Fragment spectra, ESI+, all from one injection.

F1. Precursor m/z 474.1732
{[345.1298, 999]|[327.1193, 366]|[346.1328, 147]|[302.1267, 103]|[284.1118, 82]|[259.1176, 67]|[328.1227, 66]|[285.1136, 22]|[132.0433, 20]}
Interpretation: [M+H]+ of C20H23N7O7, probably Folinic acid, Nc1nc(=O)c2c([nH]1)NCC(CNc1ccc(C(=O)NC(CCC(=O)O)C(=O)O)cc1)N2C=O. Likely class: Carboxylic acids and derivatives. Observed at 1.1 min.
Chance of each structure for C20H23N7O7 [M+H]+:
  0.75 Folinic acid, Nc1nc(=O)c2c([nH]1)NCC(CNc1ccc(C(=O)NC(CCC(=O)O)C(=O)O)cc1)N2C=O
  0.05 CN1C(=O)c2nc(N)nc(=O)n2CC1CNc1ccc(C(=O)NC(CCC(=O)O)C(=O)O)cc1
  0.03 10-Formyltetrahydrofolate, Nc1nc2c(c(=O)[nH]1)NC(CN(C=O)c1ccc(C(=O)NC(CCC(=O)O)C(=O)O)cc1)CN2
  0.17 other
Peak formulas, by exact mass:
  345.1298 C15H17N6O4+ loss of C5H7NO3

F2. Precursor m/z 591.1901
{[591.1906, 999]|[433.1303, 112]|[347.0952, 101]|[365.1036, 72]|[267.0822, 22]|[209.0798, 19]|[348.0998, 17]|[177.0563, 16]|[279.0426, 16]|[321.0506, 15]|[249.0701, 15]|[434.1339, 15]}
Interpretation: Best ion formula, uncertain: C23H36NaO16+. Observed at 2.7 min.
Chance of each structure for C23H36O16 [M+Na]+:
  0.16 COC(=O)C1=COC(OC2OC(COC3OC(CO)C(O)C(O)C3O)C(O)C(O)C2O)C2C(C)OC(O)CC12
  0.04 COC(=O)C1=COC(OC2OC(COC3OC(CO)C(O)C(O)C3O)C(O)C(O)C2O)C2C1C(O)CC2(C)O
  0.03 COC(=O)C1=COC(OC2OC(COC3OC(CO)C(O)C(O)C3O)C(O)C(O)C2O)C2C(C)(O)CCC12O
  0.77 other
Peak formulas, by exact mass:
  209.0798 C11H13O4+
  267.0822 C11H16NaO6+
  365.1036 C12H22NaO11+
  591.1906 C23H36NaO16+ (precursor)

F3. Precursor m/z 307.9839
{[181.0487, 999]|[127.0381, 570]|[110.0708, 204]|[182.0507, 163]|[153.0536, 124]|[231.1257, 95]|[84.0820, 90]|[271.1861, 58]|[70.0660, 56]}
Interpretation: Tentative formulas, best first: C9H8Cl2N3O5+ (score 0.17, explains 63%). Observed at 3.7 min.

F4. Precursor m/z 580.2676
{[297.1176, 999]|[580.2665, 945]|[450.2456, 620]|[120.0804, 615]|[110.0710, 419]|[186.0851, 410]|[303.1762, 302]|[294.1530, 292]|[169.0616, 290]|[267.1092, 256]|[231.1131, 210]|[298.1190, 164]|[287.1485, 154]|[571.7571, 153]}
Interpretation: By mass alone: 120.0804 C8H10N+. Observed at 3.5 min.

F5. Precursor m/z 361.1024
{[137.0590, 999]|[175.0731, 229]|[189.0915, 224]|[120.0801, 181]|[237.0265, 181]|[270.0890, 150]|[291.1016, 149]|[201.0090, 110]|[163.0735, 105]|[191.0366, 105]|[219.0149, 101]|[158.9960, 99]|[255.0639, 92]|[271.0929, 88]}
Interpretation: By mass alone: 120.0801 C8H10N+. Observed at 3.7 min.

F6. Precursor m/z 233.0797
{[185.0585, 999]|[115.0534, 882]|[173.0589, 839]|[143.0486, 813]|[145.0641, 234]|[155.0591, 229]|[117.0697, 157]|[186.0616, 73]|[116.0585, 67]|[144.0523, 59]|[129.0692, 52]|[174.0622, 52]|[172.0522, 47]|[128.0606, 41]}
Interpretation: Likely formula C13H12O4 ([M+H]+, ion C13H13O4+). Likely class: Benzodioxoles. Observed at 6.3 min.
Chance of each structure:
  0.08 Samin, OC1OCC2C(c3ccc4c(c3)OCO4)OCC12 as [M+H-H2O]+
  0.04 O=C1CC(C=Cc2ccc3c(c2)OCO3)CO1 as [M+H]+ (in silico)
  0.04 5-(1,3-benzodioxol-5-yl)-3-methylpenta-2,4-dienoic acid, CC(C=Cc1ccc2c(c1)OCO2)=CC(=O)O as [M+H]+
  0.84 other
Peak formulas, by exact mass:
  115.0534 C9H7+ loss of C4H6O4
  117.0697 C9H9+ loss of C4H4O4
  129.0692 C10H9+ loss of C3H4O4
  143.0486 C10H7O+ loss of C3H6O3
  145.0641 C10H9O+ loss of C3H4O3
  173.0589 C11H9O2+ loss of C2H4O2
  185.0585 C12H9O2+ loss of CH4O2

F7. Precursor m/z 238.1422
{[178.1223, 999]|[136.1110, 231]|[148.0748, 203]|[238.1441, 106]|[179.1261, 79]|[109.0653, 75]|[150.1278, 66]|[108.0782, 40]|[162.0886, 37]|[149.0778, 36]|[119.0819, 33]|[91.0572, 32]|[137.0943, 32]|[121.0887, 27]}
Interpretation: Likely formula C13H19NO3 ([M+H]+, ion C13H20NO3+). Observed at 5.5 min.
Peak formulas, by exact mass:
  109.0653 C7H9O+ loss of C6H11NO2
  136.1110 C9H14N+ loss of C4H6O3
  148.0748 C9H10NO+ loss of C4H10O2
  150.1278 C10H16N+ loss of C3H4O3
  178.1223 C11H16NO+ loss of C2H4O2
  238.1441 C13H20NO3+ (precursor)

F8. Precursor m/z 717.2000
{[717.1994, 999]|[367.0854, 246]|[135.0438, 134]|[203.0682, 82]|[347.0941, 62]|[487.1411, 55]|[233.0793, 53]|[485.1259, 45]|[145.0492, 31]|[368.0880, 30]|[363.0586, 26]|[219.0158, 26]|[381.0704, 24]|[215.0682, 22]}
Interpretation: Tentatively Sesaminol glucosyl-(1->2)-glucoside, OCC1OC(OC2C(Oc3cc4c(cc3C3OCC5C(c6ccc7c(c6)OCO7)OCC35)OCO4)OC(CO)C(O)C2O)C(O)C(O)C1O or a related isomer (C32H38O17, [M+Na]+). Likely class: Lignan glycosides. This scan alone may not settle the call. Observed at 4.5 min.
Chance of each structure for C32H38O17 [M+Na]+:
  0.19 Sesaminol glucosyl-(1->2)-glucoside, OCC1OC(OC2C(Oc3cc4c(cc3C3OCC5C(c6ccc7c(c6)OCO7)OCC35)OCO4)OC(CO)C(O)C2O)C(O)C(O)C1O
  0.05 Neocuscutoside C, OCC1OC(OCC2OC(Oc3cc4c(cc3C3OCC5C(c6ccc7c(c6)OCO7)OCC35)OCO4)C(O)C(O)C2O)C(O)C(O)C1O
  0.04 OCC1OC(OC2C(CO)OC(Oc3cc4c(cc3C3OCC5C(c6ccc7c(c6)OCO7)OCC35)OCO4)C(O)C2O)C(O)C(O)C1O
  0.04 OCC1OC(OC2C(O)C(CO)OC(Oc3cc4c(cc3C3OCC5C(c6ccc7c(c6)OCO7)OCC35)OCO4)C2O)C(O)C(O)C1O
  0.68 other
Peak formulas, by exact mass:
  135.0438 C8H7O2+
  145.0492 C6H9O4+
  203.0682 C10H12NaO3+
  717.1994 C32H38NaO17+ (precursor)

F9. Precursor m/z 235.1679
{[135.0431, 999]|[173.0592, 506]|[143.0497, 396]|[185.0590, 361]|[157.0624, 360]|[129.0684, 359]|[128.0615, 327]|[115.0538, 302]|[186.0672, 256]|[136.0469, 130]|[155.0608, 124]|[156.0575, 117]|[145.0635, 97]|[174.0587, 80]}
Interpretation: Unknown. Observed at 4.8 min.

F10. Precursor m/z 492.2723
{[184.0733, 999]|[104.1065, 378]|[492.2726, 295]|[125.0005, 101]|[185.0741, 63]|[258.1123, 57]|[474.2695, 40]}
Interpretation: Tentative formulas, best first: C22H42N3O7S+ (score 0.09, explains 92%). By mass alone: 104.1065 C5H14NO+. Observed at 5.1 min.

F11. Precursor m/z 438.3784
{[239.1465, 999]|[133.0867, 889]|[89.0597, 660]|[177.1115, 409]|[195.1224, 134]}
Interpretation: Ion formula C23H52NO6+; adduct and structure open. This scan alone may not settle the call. Observed at 8.2 min.

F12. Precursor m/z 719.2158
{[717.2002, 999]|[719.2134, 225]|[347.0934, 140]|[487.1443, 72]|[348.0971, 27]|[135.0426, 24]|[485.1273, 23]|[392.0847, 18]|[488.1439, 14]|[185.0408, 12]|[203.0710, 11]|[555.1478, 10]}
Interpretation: Best ion formula, uncertain: C32H40NaO17+. This scan alone may not settle the call. Observed at 4.5 min.

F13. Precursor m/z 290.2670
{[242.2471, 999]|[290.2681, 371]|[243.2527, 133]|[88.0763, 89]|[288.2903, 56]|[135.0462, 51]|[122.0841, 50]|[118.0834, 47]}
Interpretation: Likely formula C16H35NO3 ([M+H]+, ion C16H36NO3+). Likely class: Organonitrogen compounds. Observed at 5.8 min.
Chance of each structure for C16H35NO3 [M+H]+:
  0.46 N,N-bis(2-hydroxyethyl)dodecan-1-amine oxide, CCCCCCCCCCCC[N+]([O-])(CCO)CCO
  0.54 other
Peak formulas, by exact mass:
  88.0763 C4H10NO+
  242.2471 C15H32NO+ loss of CH4O2
  290.2681 C16H36NO3+ (precursor)

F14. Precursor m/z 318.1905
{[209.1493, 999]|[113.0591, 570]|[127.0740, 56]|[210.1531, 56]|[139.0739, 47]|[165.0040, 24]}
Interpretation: Best ion formula, uncertain: C15H28NO6+. This ion alone may not settle the call. Much of the strong signal is not assigned to this ion. Observed at 6.0 min.

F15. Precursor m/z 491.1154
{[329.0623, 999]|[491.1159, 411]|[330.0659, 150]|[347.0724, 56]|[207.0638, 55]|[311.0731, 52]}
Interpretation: Best ion formula, uncertain: C21H24NaO12+. Observed at 3.4 min.
Peak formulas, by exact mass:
  207.0638 C11H11O4+
  311.0731 C12H16NaO8+ loss of C9H8O4
  329.0623 C15H14NaO7+ loss of C6H10O5
  347.0724 C15H16NaO8+ loss of C6H8O4
  491.1159 C21H24NaO12+ (precursor)

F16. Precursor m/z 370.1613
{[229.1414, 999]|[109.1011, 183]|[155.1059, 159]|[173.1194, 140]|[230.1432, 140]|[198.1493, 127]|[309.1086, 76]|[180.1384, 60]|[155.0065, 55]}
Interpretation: Tentatively the lipid LPE 9:1;O (C14H28NO8P, [M+H]+). Observed at 3.5 min.
Peak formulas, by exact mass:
  109.1011 C8H13+
  155.1059 C9H15O2+
  173.1194 C12H15N+•
  180.1384 C11H18NO+ loss of C3H11O7P
  198.1493 C11H20NO2+ loss of C3H9O6P
  229.1414 C12H21O4+ loss of C2H8NO4P
  309.1086 C12H22O7P+ loss of C2H7NO

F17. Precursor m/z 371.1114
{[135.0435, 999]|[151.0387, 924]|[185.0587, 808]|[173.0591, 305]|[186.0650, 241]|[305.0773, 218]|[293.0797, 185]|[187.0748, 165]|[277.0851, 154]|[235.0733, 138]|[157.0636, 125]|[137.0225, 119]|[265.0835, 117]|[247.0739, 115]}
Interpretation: Tentatively Oc1c(C2OCC3C(c4ccc5c(c4)OCO5)OCC23)ccc2c1OCO2 or a related isomer (C20H18O7, [M+H]+). Likely class: Furanoid lignans. Observed at 4.5 min.
Chance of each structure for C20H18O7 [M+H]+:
  0.30 sesamolin, c1cc2c(cc1OC1OCC3C(c4ccc5c(c4)OCO5)OCC13)OCO2
  0.30 Episesaminol, Oc1cc2c(cc1C1OCC3C(c4ccc5c(c4)OCO5)OCC13)OCO2
  0.05 Oc1cc(C2OCC3C(c4ccc5c(c4)OCO5)OCC23)cc2c1OCO2
  0.05 Oc1c(C2OCC3C(c4ccc5c(c4)OCO5)OCC23)ccc2c1OCO2
  0.05 c1cc2c(cc1C1OCC3C(COC3c3ccc4c(c3)OCO4)O1)OCO2
  0.25 other
Peak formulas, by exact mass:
  135.0435 C8H7O2+
  137.0225 C7H5O3+
  151.0387 C8H7O3+
  157.0636 C11H9O+
  173.0591 C11H9O2+ loss of C9H10O5
  185.0587 C12H9O2+ loss of C8H10O5
  187.0748 C12H11O2+ loss of C8H8O5
  235.0733 C16H11O2+ loss of C4H8O5
  247.0739 C17H11O2+ loss of C3H8O5
  265.0835 C17H13O3+ loss of C3H6O4
  277.0851 C18H13O3+ loss of C2H6O4
  293.0797 C18H13O4+ loss of C2H6O3

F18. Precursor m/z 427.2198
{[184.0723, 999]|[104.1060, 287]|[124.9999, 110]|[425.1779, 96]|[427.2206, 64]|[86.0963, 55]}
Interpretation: By mass alone: 104.1060 C5H14NO+, 86.0963 C5H12N+. Observed at 3.6 min.

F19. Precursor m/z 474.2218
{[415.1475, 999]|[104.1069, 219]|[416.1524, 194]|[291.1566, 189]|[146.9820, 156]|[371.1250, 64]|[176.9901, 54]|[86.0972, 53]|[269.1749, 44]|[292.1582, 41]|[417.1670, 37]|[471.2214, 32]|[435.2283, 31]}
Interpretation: Tentatively the lipid LPC 12:2;O (C20H38NO8P, [M+Na]+). Observed at 4.4 min.
Peak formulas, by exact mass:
  86.0972 C5H12N+
  104.1069 C5H14NO+
  146.9820 C2H5NaO4P+
  269.1749 C15H25O4+
  415.1475 C17H29NaO8P+ loss of C3H9N

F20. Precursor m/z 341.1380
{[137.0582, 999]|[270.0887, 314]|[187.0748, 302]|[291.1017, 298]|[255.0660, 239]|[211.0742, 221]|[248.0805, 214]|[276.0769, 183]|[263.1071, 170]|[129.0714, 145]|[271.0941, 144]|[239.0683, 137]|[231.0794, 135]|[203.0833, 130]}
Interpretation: Ion formula C20H21O5+; adduct and structure open. Observed at 4.7 min.
Peak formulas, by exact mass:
  187.0748 C12H11O2+ loss of C8H10O3
  211.0742 C14H11O2+ loss of C6H10O3
  231.0794 C17H11O+ loss of C3H10O4
  239.0683 C15H11O3+ loss of C5H10O2
  255.0660 C15H11O4+ loss of C5H10O
  263.1071 C18H15O2+ loss of C2H6O3
  270.0887 C16H14O4+•
  276.0769 C18H12O3+•
  291.1017 C19H15O3+ loss of CH6O2

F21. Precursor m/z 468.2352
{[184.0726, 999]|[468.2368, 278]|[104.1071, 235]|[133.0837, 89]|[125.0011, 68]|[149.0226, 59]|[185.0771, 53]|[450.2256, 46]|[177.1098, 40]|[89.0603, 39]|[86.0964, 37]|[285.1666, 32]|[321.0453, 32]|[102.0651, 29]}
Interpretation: Tentatively the lipid LPC 12:2;O2 (C20H38NO9P, [M+H]+). Observed at 4.3 min.
Peak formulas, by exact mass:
  104.1071 C5H14NO+
  149.0226 C8H5O3+
  184.0726 C5H15NO4P+
  450.2256 C20H37NO8P+ loss of H2O
  468.2368 C20H39NO9P+ (precursor)

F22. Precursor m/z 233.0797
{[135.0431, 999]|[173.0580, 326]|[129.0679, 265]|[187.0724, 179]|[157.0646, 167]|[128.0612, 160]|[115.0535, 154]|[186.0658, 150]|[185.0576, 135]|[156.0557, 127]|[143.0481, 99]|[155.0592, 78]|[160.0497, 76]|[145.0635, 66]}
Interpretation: Likely formula C13H12O4 ([M+H]+, ion C13H13O4+). Likely class: Benzodioxoles. Observed at 3.9 min.
Chance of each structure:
  0.08 Samin, OC1OCC2C(c3ccc4c(c3)OCO4)OCC12 as [M+H-H2O]+
  0.04 O=C1CC(C=Cc2ccc3c(c2)OCO3)CO1 as [M+H]+ (in silico)
  0.04 5-(1,3-benzodioxol-5-yl)-3-methylpenta-2,4-dienoic acid, CC(C=Cc1ccc2c(c1)OCO2)=CC(=O)O as [M+H]+
  0.84 other
Peak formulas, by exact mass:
  115.0535 C9H7+ loss of C4H6O4
  128.0612 C10H8+•
  135.0431 C8H7O2+ loss of C5H6O2
  143.0481 C10H7O+ loss of C3H6O3
  145.0635 C10H9O+ loss of C3H4O3
  156.0557 C11H8O+•
  157.0646 C11H9O+ loss of C2H4O3
  173.0580 C11H9O2+ loss of C2H4O2
  186.0658 C12H10O2+•

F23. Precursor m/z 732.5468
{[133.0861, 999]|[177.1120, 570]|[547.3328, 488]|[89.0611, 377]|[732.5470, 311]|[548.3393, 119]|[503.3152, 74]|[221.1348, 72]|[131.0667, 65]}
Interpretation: Likely formula C36H74O13 ([M+NH4]+, ion C36H78NO13+). Likely class: Organooxygen compounds. Observed at 7.7 min.
Chance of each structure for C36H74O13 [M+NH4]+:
  0.24 CCCCCCCCCCCCOCCOCCOCCOCCOCCOCCOCCOCCOCCOCCOCCOCCO
  0.04 CCCCCCCCCCC(C)OCCOCCOCCOCCOCCOCCOCCOCCOCCOCCOCCOCCO (in silico)
  0.72 other
Peak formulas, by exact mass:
  133.0861 C6H13O3+
  177.1120 C8H17O4+
  547.3328 C24H51O13+ loss of C12H27N
  732.5470 C36H78NO13+ (precursor)

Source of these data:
Source given for the study: food metagenome
Instrument: maXis
Preparation in this study: Standard ethanol extraction of food; C18 reversed-phase UHPLC, Bruker maXis Impact, positive polarity LC-MS/MS.
Sample metadata: method: C18 RP-UHPLC, maXis Impact, positive LC-MS/MS; material: Guacamole; extract: ethanol
Dataset: GFOP - Food - Plate13 complex
MassIVE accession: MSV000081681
